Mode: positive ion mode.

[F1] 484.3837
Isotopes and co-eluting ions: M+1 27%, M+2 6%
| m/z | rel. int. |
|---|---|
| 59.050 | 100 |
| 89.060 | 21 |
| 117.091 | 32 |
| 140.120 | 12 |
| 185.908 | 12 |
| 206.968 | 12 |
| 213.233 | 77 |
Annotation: Small ions: 117.091 C6H13O2+, 89.060 C4H9O2+. Commonly read as 89.060 (polyethylene glycol unit), though other structures fit. No formula scored well. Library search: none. RT 77 s. Collision energy 30.

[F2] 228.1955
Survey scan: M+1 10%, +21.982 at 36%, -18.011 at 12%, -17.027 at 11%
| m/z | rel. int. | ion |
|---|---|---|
| 81.070 | 21 | C6H9+ |
| 83.086 | 28 | C6H11+ |
| 95.086 | 58 | C7H11+ |
| 97.065 | 13 | C6H9O+ |
| 97.101 | 13 | C7H13+ |
| 109.101 | 30 | C8H13+ |
| 121.101 | 13 | C9H13+ |
| 133.101 | 13 | C10H13+ |
| 146.038 | 100 |  |
| 149.031 | 13 |  |
| 175.148 | 40 | C13H19+ |
| 213.869 | 56 |  |
| 213.882 | 28 |  |
| 213.900 | 12 |  |
Annotation: Ion formula C13H26NO2+; adduct and structure open. Confidence 0.97. RT 80 s. Collision energy 30.

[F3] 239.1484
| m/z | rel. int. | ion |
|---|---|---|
| 59.050 | 27 | C3H7O+ |
| 89.060 | 100 | C4H9O2+ |
| 105.034 | 32 | C7H5O+ |
| 111.081 | 9 | C7H11O+ |
| 133.086 | 27 | C6H13O3+ |
| 139.115 | 9 |  |
| 163.075 | 34 |  |
| 213.775 | 8 |  |
| 213.782 | 10 |  |
Annotation: [M+H]+ of C10H22O6; a weak lead is pentaethylene glycol, OCCOCCOCCOCCOCCO or something close to it. Confidence 0.61. The spectrum may be mixed. RT 77 s. Collision energy 30.
Ranked candidates for C10H22O6 [M+H]+: pentaethylene glycol, OCCOCCOCCOCCOCCO 26%; something else 74%

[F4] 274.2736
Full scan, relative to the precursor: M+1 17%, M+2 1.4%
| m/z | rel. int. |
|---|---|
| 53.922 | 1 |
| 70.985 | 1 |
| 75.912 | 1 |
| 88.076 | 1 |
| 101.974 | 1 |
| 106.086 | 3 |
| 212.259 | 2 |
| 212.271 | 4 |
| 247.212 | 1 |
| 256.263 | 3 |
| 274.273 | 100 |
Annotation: Ion formula probably C16H36NO2+. RT 74 s. Collision energy 30.

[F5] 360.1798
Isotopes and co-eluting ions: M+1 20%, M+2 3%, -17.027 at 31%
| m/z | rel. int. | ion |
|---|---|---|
| 105.034 | 36 | C7H5O+ |
| 157.192 | 14 |  |
| 163.006 | 13 |  |
| 163.075 | 100 | C10H11O2+ |
| 208.124 | 13 |  |
| 304.742 | 14 |  |
Annotation: Tentatively Di(propylene glycol) dibenzoate, CC(COCC(C)OC(=O)c1ccccc1)OC(=O)c1ccccc1 (C20H22O5, [M+NH4]+). Confidence 0.51. RT 80 s. Collision energy 30.
Ranked candidates for C20H22O5 [M+NH4]+: Di(propylene glycol) dibenzoate, CC(COCC(C)OC(=O)c1ccccc1)OC(=O)c1ccccc1 51%; something else 49%

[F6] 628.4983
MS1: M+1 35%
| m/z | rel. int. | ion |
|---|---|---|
| 83.103 | 7 |  |
| 89.060 | 100 | C4H9O2+ |
| 133.086 | 55 | C6H13O3+ |
| 175.815 | 7 |  |
| 177.112 | 21 | C8H17O4+ |
| 184.117 | 6 |  |
| 212.162 | 24 |  |
| 212.175 | 33 |  |
| 241.227 | 6 |  |
| 461.281 | 7 |  |
| 475.684 | 7 |  |
| 546.145 | 7 |  |
Annotation: Ion formula probably C32H70NO10+. The call may need more than this one scan. Confidence 0.81. RT 75 s. Collision energy 30.
Ranked candidates for C32H66O10 [M+NH4]+: CCCCCCCCOCC(C)OCC(C)OCC(C)OCC(C)OCC(C)OCC(C)OCCOCCOCCO (in silico) 15%; something else 85%

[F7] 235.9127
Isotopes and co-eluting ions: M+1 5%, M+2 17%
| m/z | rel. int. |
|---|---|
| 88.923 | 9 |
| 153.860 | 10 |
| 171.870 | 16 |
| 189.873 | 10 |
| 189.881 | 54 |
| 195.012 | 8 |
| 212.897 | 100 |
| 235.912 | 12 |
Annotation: Reads as inorganic or metal-containing ion. Confidence 0.80. RT 80 s. Collision energy 30.

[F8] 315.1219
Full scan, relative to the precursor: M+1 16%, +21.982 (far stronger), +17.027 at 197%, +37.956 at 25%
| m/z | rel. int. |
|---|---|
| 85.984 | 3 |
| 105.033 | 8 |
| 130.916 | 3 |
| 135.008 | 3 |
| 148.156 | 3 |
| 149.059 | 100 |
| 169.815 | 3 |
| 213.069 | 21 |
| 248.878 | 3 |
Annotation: Ranked ion formulas (unconfirmed): C18H19O5+ 0.82. If right, neutral C18H18O5, [M+H]+. Assuming C18H19O5+: main product ions: 213.069 C17H9+, 149.059 C9H9O2+, 105.033 C7H5O+. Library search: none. RT 77 s. Collision energy 30.

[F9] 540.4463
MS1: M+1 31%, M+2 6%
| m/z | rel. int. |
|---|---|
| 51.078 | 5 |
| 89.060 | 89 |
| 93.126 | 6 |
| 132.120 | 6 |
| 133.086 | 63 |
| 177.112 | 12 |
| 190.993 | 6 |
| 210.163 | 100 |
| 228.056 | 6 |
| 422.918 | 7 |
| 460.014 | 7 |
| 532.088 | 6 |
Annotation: Ion formula probably C28H62NO8+. Confidence 0.63. RT 75 s. Collision energy 30.
Ranked candidates for C28H58O8 [M+NH4]+: CCCCCCCCCCCCCCOCCOCCOCCOCCOCCOCCOCCO 38%; something else 62%

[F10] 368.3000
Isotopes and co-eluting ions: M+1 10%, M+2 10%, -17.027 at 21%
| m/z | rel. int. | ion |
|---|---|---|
| 59.050 | 100 | C3H7O+ |
| 87.081 | 19 | C5H11O+ |
| 117.091 | 23 | C6H13O2+ |
| 213.942 | 10 |  |
| 263.806 | 12 |  |
| 322.714 | 11 |  |
Annotation: Ion C18H42NO6+, likely [M+NH4]+ of C18H38O6; structure open. This scan alone may not settle the call. Confidence 0.88. RT 78 s. Collision energy 30.
Ranked candidates for C18H38O6 [M+NH4]+: CCCOC(C)COC(C)COC(C)COC(C)COC(C)CO 17%; CC(O)COC(C)COC(C)COC(C)COC(C)COC(C)C (in silico) 12%; CC(C)OC(C)COC(C)COC(C)COC(C)COC(C)CO 5%; CCCOCC(C)OCC(C)OCC(C)OCC(C)OCC(C)O 5%; something else 61%

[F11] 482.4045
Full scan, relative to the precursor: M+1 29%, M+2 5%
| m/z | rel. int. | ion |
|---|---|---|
| 51.000 | 4 |  |
| 59.050 | 4 | C3H7O+ |
| 89.060 | 100 |  |
| 90.115 | 5 |  |
| 125.873 | 4 |  |
| 133.086 | 66 |  |
| 177.112 | 15 |  |
| 210.074 | 76 |  |
| 216.223 | 4 |  |
| 272.088 | 4 |  |
| 283.175 | 8 | C12H27O7+ |
| 335.038 | 5 |  |
| 414.803 | 5 |  |
| 450.949 | 4 |  |
Annotation: Ion C25H56NO7+, likely [M+NH4]+ of C25H52O7; structure open. Class: Organooxygen compounds. This scan alone may not settle the call. Confidence 0.92. RT 74 s. Collision energy 30.
Ranked candidates for C25H52O7 [M+NH4]+: CCCCCCCCCCCCCOCCOCCOCCOCCOCCOCCO 45%; something else 55%

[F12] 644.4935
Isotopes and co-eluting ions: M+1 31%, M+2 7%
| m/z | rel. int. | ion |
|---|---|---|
| 59.050 | 17 | C3H7O+ |
| 87.044 | 12 | C4H7O2+ |
| 87.898 | 6 |  |
| 89.060 | 100 | C4H9O2+ |
| 101.096 | 7 | C6H13O+ |
| 117.091 | 10 | C6H13O2+ |
| 133.086 | 70 | C6H13O3+ |
| 142.084 | 7 |  |
| 177.112 | 9 | C8H17O4+ |
| 188.136 | 8 |  |
| 214.079 | 40 |  |
| 214.089 | 11 |  |
| 389.813 | 8 |  |
| 409.340 | 8 |  |
Annotation: [M+NH4]+ of C32H66O11; a weak lead is CCCCCCCCCCCCOCCOCCOCCOCCOCCOCCOCCOCCOCCOCCO or something close to it. Confidence 0.50. RT 80 s. Collision energy 30.
Ranked candidates for C32H66O11 [M+NH4]+: CCCCCCCCCCCCOCCOCCOCCOCCOCCOCCOCCOCCOCCOCCO 35%; CCCCCCCCCCCCC(O)COCCOCCOCCOCCOCCOCCOCCOCCOCCO 4%; CCCCCCCCCCOCC(C)OCC(C)OCCOCCOCCOCCOCCOCCOCCOCCO (in silico) 3%; something else 58%

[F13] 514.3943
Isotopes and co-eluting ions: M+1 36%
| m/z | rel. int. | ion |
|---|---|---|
| 59.050 | 100 | C3H7O+ |
| 86.056 | 12 |  |
| 89.060 | 14 | C4H9O2+ |
| 98.078 | 11 |  |
| 117.091 | 38 | C6H13O2+ |
| 131.846 | 11 |  |
| 133.085 | 19 | C6H13O3+ |
| 158.113 | 10 |  |
| 227.983 | 13 |  |
| 299.316 | 14 |  |
| 345.159 | 11 |  |
| 361.255 | 12 |  |
| 473.380 | 14 |  |
| 506.348 | 13 |  |
Annotation: Ion C25H56NO9+, likely [M+NH4]+ of C25H52O9; structure open. This scan alone may not settle the call. Confidence 0.85. RT 78 s. Collision energy 30.
Ranked candidates for C25H52O9 [M+NH4]+: COC(C)COC(C)COC(C)COC(C)COC(C)COC(C)COC(C)COC(C)CO 14%; COCC(C)OCC(C)OCC(C)OCC(C)OCC(C)OCC(C)OCC(C)OCC(C)O 7%; something else 79%

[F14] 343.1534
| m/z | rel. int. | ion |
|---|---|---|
| 59.985 | 15 |  |
| 60.940 | 12 |  |
| 64.917 | 12 |  |
| 70.035 | 13 |  |
| 105.034 | 47 | C7H5O+ benzoyl |
| 163.075 | 100 | C10H11O2+ (*CC(C)OC(=O)c1ccccc1) |
| 164.845 | 12 |  |
| 180.204 | 12 |  |
| 214.024 | 67 |  |
| 283.114 | 15 |  |
| 306.213 | 13 |  |
Annotation: [M+H]+ of C20H22O5, probably Di(propylene glycol) dibenzoate, CC(COCC(C)OC(=O)c1ccccc1)OC(=O)c1ccccc1. Confidence 0.70. The spectrum may be mixed. RT 81 s. Collision energy 30.
Ranked candidates for C20H22O5 [M+H]+: Di(propylene glycol) dibenzoate, CC(COCC(C)OC(=O)c1ccccc1)OC(=O)c1ccccc1 70%; 3-(3-benzoyloxypropoxy)propyl benzoate, O=C(OCCCOCCCOC(=O)c1ccccc1)c1ccccc1 4%; 2-(2-benzoyloxypropoxy)propyl benzoate, CC(COC(=O)c1ccccc1)OCC(C)OC(=O)c1ccccc1 4%; something else 22%

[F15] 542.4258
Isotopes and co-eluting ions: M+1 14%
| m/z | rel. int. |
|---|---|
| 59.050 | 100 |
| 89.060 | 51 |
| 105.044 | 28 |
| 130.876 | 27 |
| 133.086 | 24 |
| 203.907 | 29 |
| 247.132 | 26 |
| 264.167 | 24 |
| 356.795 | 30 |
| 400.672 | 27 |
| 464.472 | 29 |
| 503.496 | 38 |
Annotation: Small ions: 133.086 C6H13O3+, 89.060 C4H9O2+. Commonly read as 133.086 (polyethylene glycol unit), 89.060 (polyethylene glycol unit), though other structures fit. No formula scored well. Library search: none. RT 82 s. Collision energy 30.

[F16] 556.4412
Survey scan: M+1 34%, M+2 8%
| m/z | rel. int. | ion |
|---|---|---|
| 81.055 | 6 |  |
| 89.060 | 93 | C4H9O2+ |
| 97.101 | 6 | C7H13+ |
| 115.075 | 9 | C6H11O2+ |
| 133.086 | 49 | C6H13O3+ |
| 157.033 | 7 |  |
| 177.112 | 11 | C8H17O4+ |
| 210.043 | 100 |  |
| 324.834 | 7 |  |
| 359.660 | 6 |  |
| 411.986 | 6 |  |
| 446.883 | 7 |  |
| 488.514 | 6 |  |
Annotation: Ion formula C28H62NO9+; adduct and structure open. Class: Organooxygen compounds. Confidence 0.96. RT 75 s. Collision energy 30.

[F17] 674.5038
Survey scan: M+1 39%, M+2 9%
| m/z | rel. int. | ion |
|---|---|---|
| 57.034 | 10 | C3H5O+ |
| 59.050 | 100 | C3H7O+ |
| 89.060 | 5 | C4H9O2+ (*COC(C)CO) |
| 103.868 | 4 |  |
| 117.091 | 30 | C6H13O2+ |
| 152.916 | 4 |  |
| 154.805 | 4 |  |
| 168.110 | 4 |  |
| 205.230 | 4 |  |
| 276.263 | 4 |  |
| 330.408 | 4 |  |
| 387.365 | 4 |  |
| 602.145 | 5 |  |
Annotation: [M+NH4]+ of C33H68O12, probably PPG (11), CC(O)COC(C)COC(C)COC(C)COC(C)COC(C)COC(C)COC(C)COC(C)COC(C)COC(C)CO. Confidence 0.90. RT 79 s. Collision energy 30.
Ranked candidates for C33H68O12 [M+NH4]+: PPG (11), CC(O)COC(C)COC(C)COC(C)COC(C)COC(C)COC(C)COC(C)COC(C)COC(C)COC(C)CO 90%; something else 10%

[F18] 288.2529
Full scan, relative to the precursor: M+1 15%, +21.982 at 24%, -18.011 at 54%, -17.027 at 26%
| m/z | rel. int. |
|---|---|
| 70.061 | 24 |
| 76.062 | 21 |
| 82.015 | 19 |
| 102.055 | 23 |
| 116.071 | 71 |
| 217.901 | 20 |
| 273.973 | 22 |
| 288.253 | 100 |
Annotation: Ion formula probably C16H34NO3+. RT 81 s. Collision energy 30.

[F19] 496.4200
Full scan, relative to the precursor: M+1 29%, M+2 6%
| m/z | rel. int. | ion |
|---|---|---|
| 55.082 | 6 |  |
| 67.027 | 7 |  |
| 89.060 | 100 |  |
| 133.086 | 75 |  |
| 177.112 | 17 |  |
| 195.123 | 8 | C8H19O5+ |
| 210.936 | 58 |  |
| 210.949 | 23 |  |
| 210.957 | 10 |  |
| 266.072 | 7 |  |
| 283.174 | 12 |  |
| 293.837 | 8 |  |
| 363.829 | 7 |  |
Annotation: [M+NH4]+ of C26H54O7; a weak lead is 3,6,9,12,15,18-Hexaoxadotriacontan-1-ol, CCCCCCCCCCCCCCOCCOCCOCCOCCOCCOCCO or something close to it. Confidence 0.51. RT 75 s. Collision energy 30.
Ranked candidates for C26H54O7 [M+NH4]+: 3,6,9,12,15,18-Hexaoxadotriacontan-1-ol, CCCCCCCCCCCCCCOCCOCCOCCOCCOCCOCCO 27%; something else 73%

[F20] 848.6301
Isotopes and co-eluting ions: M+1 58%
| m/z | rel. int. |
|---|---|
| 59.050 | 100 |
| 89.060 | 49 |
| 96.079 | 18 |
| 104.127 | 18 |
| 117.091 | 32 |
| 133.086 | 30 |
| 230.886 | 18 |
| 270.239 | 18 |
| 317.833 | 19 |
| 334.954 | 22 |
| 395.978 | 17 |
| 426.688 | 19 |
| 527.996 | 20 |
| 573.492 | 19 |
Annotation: Small ions: 133.086 C6H13O3+, 117.091 C6H13O2+, 89.060 C4H9O2+. Commonly read as 133.086 (polyethylene glycol unit), 89.060 (polyethylene glycol unit), though other structures fit. No formula scored well. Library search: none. RT 82 s. Collision energy 30.

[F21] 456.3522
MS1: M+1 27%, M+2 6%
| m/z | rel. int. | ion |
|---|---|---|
| 59.050 | 100 | C3H7O+ |
| 73.065 | 14 | C4H9O+ |
| 93.001 | 7 |  |
| 117.091 | 37 | C6H13O2+ |
| 202.111 | 11 |  |
| 227.143 | 9 | C16H19O+ |
| 235.832 | 11 |  |
| 257.836 | 8 |  |
| 306.914 | 8 |  |
| 310.730 | 9 |  |
| 403.002 | 9 |  |
Annotation: Ion C22H50NO8+, likely [M+NH4]+ of C22H46O8; structure open. Confidence 0.83. RT 75 s. Collision energy 30.

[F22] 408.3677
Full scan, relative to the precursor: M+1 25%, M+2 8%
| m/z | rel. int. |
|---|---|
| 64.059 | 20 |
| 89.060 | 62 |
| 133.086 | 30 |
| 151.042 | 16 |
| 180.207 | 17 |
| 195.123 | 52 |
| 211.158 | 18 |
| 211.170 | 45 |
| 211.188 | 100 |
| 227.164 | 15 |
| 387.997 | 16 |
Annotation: Ion formula C22H50NO5+; adduct and structure open. This scan alone may not settle the call. RT 74 s. Collision energy 30.

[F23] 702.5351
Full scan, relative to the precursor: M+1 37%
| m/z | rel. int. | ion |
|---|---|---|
| 59.014 | 5 |  |
| 87.044 | 9 | C4H7O2+ |
| 89.060 | 100 | C4H9O2+ |
| 117.968 | 5 |  |
| 122.952 | 5 |  |
| 133.086 | 68 | C6H13O3+ |
| 177.112 | 9 | C8H17O4+ |
| 305.185 | 5 |  |
| 349.242 | 6 |  |
| 491.005 | 5 |  |
| 507.201 | 5 |  |
| 630.977 | 6 |  |
| 631.440 | 5 |  |
| 679.190 | 6 |  |
Annotation: Ion formula probably C35H76NO12+. Confidence 0.58. RT 76 s. Collision energy 30.
Ranked candidates for C35H72O12 [M+NH4]+: CCCCCCCCCCCCCOCCOCCOCCOCCOCCOCCOCCOCCOCCOCCOCCO 22%; something else 78%

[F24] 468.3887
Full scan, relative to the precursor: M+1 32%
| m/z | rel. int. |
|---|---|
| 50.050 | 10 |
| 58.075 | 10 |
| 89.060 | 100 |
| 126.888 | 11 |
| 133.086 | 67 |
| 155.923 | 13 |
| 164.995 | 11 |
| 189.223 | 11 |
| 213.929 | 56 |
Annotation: Ion C24H54NO7+, likely [M+NH4]+ of C24H50O7; structure open. This scan alone may not settle the call. Confidence 0.84. RT 80 s. Collision energy 30.
Ranked candidates for C24H50O7 [M+NH4]+: Hexaethylene glycol monododecyl ether, CCCCCCCCCCCCOCCOCCOCCOCCOCCOCCO 12%; CCCCCCCCCCC(C)OCCOCCOCCOCCOCCOCCO (in silico) 4%; CCCCCCCC(CCCC)OCCOCCOCCOCCOCCOCCO 4%; something else 80%

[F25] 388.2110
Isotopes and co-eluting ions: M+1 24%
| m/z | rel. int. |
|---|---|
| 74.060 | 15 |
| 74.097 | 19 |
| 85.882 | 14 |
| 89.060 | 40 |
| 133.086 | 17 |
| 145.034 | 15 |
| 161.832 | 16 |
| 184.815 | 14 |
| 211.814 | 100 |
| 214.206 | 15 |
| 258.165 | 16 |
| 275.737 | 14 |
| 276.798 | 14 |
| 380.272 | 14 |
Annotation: Ion formula probably C22H30NO5+. The call may need more than this one scan. Some main peaks are unassigned, so the spectrum may be mixed. RT 77 s. Collision energy 30.

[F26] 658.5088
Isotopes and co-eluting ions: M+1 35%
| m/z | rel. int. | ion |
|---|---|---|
| 82.936 | 3 |  |
| 87.044 | 10 | C4H7O2+ |
| 89.060 | 100 | C4H9O2+ |
| 133.086 | 58 | C6H13O3+ |
| 161.828 | 4 |  |
| 163.900 | 4 |  |
| 171.993 | 4 |  |
| 177.112 | 7 | C8H17O4+ |
| 212.207 | 3 |  |
| 221.247 | 3 |  |
| 274.030 | 4 |  |
| 648.582 | 4 |  |
Annotation: Ion C33H72NO11+, likely [M+NH4]+ of C33H68O11; structure open. Confidence 0.77. RT 75 s. Collision energy 30.
Ranked candidates for C33H68O11 [M+NH4]+: C13-Alcohol-10-ethoxylate, CCCCCCCCCCCCCOCCOCCOCCOCCOCCOCCOCCOCCOCCOCCO 15%; CCCCCCCCCCCC(C)OCCOCCOCCOCCOCCOCCOCCOCCOCCOCCO 15%; CC(C)CCCCCCCCCCOCCOCCOCCOCCOCCOCCOCCOCCOCCOCCO 5%; something else 65%

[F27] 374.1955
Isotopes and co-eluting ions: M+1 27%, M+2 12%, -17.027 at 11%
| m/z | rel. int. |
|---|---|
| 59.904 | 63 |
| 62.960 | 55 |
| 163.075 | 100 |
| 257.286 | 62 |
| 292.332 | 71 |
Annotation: Ion formula probably C21H28NO5+. Some main peaks are unassigned, so the spectrum may be mixed. RT 81 s. Collision energy 30.

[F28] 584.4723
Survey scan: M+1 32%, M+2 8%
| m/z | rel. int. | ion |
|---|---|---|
| 88.995 | 7 |  |
| 89.060 | 100 | C4H9O2+ |
| 133.086 | 62 | C6H13O3+ |
| 148.816 | 8 |  |
| 170.947 | 7 |  |
| 210.259 | 81 |  |
| 237.107 | 6 |  |
| 238.953 | 6 |  |
| 354.052 | 8 |  |
| 394.801 | 6 |  |
| 409.867 | 6 |  |
Annotation: Ion C30H66NO9+, likely [M+NH4]+ of C30H62O9; structure open. Confidence 0.71. RT 75 s. Collision energy 30.
Ranked candidates for C30H62O9 [M+NH4]+: CCCCCCCCCCCCCCOCCOCCOCCOCCOCCOCCOCCOCCO 39%; CCCCCCCCOCCOCCOCCOCCOCCOCCOCCOCCOCCCCCC 4%; CCCCCCCOCCOCCOCCOCCOCCOCCOCCOCCOCCCCCCC 3%; something else 54%

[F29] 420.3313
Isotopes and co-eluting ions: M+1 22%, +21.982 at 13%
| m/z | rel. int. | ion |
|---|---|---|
| 89.873 | 13 |  |
| 167.927 | 15 |  |
| 171.137 | 100 | C10H19O2+ |
| 308.766 | 17 |  |
| 393.239 | 17 |  |
| 403.091 | 14 |  |
Annotation: Ion formula probably C22H46NO6+. Confidence 0.65. RT 81 s. Collision energy 30.
Ranked candidates for C22H42O6 [M+NH4]+: Triethylene glycol bis(2-ethylhexanoate), CCCCC(CC)C(=O)OCCOCCOCCOC(=O)C(CC)CCCC 16%; something else 84%

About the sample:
Instrument: Thermo Q Exactive HF-X Orbitrap
Method: reversed phase C30, polarity switching
Run type: pooled QC
Sample metadata: material: Blood (plasma); sample source: Plasma VLDL Fraction; chromatography: Reversed phase; Thermo Accucore C30 (150 x 2.1 mm, 2.6 µm); sec fraction: QC Pool
Data set: Lipidomics characterization from plasma VLDL fractions isolated from human PNPLA3 wild type and human PNPLA3(I148M) knock in mice.
